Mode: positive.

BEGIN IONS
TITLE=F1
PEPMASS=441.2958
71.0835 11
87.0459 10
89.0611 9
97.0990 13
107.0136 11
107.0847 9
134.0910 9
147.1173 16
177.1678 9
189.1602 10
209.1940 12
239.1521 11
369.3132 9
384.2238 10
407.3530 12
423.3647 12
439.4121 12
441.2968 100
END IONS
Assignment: Tentative composition C28H41O4+. A better scan would help confirm this. Eluted at 26.8 min.

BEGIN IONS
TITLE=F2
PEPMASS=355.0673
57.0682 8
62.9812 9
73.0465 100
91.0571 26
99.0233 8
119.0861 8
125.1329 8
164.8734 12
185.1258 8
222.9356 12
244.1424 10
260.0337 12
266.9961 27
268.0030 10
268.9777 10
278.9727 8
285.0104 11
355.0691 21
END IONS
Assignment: By mass alone: 125.1329 C9H17+, 119.0861 C9H11+. Eluted at 26.8 min.

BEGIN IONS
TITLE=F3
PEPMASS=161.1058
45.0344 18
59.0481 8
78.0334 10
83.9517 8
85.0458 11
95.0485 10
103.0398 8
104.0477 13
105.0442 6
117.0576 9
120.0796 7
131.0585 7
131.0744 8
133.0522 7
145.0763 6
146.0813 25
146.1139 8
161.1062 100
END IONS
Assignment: Tentative composition C10H13N2+. A better scan would help confirm this. Eluted at 26.9 min.

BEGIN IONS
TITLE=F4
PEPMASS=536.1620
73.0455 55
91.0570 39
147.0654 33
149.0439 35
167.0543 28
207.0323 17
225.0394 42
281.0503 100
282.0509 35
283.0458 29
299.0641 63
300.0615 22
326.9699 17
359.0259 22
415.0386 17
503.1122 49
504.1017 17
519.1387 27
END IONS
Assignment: Precursor loses NH3 to 519.1387. Eluted at 26.7 min.

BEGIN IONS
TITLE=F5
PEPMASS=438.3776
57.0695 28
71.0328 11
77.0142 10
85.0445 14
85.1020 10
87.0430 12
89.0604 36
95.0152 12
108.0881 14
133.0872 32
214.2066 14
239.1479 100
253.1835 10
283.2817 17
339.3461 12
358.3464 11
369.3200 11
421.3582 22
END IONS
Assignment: Tentative composition C23H52NO6+. A better scan would help confirm this. Eluted at 26.8 min.
Peak assignments: m/z 239.1479 C10H23O6+; m/z 87.0430 C4H7O2+; m/z 85.1020 C6H13+; m/z 57.0695 C4H9+

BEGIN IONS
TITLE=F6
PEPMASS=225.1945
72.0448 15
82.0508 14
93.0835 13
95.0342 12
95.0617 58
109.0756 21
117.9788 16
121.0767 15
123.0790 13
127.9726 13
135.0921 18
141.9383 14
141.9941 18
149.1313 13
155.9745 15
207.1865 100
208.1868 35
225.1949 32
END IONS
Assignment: Tentative composition C13H25N2O+. A better scan would help confirm this. Eluted at 26.9 min.

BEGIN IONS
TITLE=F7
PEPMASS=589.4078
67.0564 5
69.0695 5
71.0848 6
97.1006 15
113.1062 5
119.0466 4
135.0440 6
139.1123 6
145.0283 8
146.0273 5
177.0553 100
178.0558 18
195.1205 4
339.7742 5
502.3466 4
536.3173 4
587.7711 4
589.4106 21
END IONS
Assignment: Tentative composition C35H57O7+. Eluted at 26.9 min.
Peak assignments: m/z 589.4106 precursor; m/z 177.0553 C10H9O3+; m/z 145.0283 C9H5O2+; m/z 139.1123 C9H15O+; m/z 135.0440 C8H7O2+; m/z 97.1006 C7H13+; m/z 71.0848 C5H11+; m/z 69.0695 C5H9+
Chance of each structure for C35H56O7 [M+H]+: COc1cc(C=CC(=O)OCC2COC(=O)CCCCCCCCCCCCCCCCCCCCCO2)ccc1O 0.40; something else 0.60

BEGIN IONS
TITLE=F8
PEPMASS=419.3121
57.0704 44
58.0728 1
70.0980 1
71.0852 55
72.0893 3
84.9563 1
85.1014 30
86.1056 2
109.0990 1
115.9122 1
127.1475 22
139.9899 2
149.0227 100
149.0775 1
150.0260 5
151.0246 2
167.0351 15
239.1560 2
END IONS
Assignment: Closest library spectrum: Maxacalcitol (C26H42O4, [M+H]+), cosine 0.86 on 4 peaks; too weak to name it. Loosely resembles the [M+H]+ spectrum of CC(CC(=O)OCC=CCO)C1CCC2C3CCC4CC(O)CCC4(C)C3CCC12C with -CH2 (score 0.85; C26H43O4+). By mass alone: 127.1475 C9H19+, 85.1014 C6H13+, 71.0852 C5H11+, 57.0704 C4H9+. Eluted at 26.6 min.

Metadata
Organism or sample type: Nepenthes x ventrata
Instrument: Bruker Daltonics maXis series
Time: 72 h
Method: diluted 1:10 injection, positive mode
Material: pitcher tissue
Extract: polar (methanol buffer)
Treatment: fed Drosophila melanogaster
Project: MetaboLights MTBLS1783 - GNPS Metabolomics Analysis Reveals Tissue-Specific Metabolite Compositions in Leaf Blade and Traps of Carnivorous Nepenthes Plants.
Keywords: GNPS Metabolomics MetaboLights
